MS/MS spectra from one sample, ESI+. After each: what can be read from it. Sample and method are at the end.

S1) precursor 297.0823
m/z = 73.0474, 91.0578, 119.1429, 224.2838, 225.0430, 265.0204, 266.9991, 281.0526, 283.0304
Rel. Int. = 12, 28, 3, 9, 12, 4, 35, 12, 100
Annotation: Likely iron adduct ion: FeC10H25O4S+. (p = 0.68). Elutes at 5.4 min.

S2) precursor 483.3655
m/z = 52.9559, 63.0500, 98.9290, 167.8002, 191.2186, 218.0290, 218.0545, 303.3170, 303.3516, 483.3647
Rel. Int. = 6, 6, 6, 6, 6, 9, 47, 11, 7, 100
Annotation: The ion is C26H52NaO6+. This ion alone may not settle the call. Elutes at 5.5 min.

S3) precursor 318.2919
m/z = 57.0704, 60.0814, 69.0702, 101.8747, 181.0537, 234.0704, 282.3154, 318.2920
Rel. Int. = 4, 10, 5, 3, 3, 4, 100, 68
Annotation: Tentative composition C19H41ClN+. (p = 0.53). Elutes at 5.4 min.
Peak formulas, by exact mass: 318.2920: C19H41ClN+ (precursor); 282.3154: C19H40N+ (loss of HCl); 69.0702: C5H9+; 60.0814: C3H10N+

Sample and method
Organisms in the study include: Botrytis cinerea, Bacillus subtilis
Instrument: Q Exactive HF
Sample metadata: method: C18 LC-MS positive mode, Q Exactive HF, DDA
Title: Botrytis-Bacillus - Interaction
Tags: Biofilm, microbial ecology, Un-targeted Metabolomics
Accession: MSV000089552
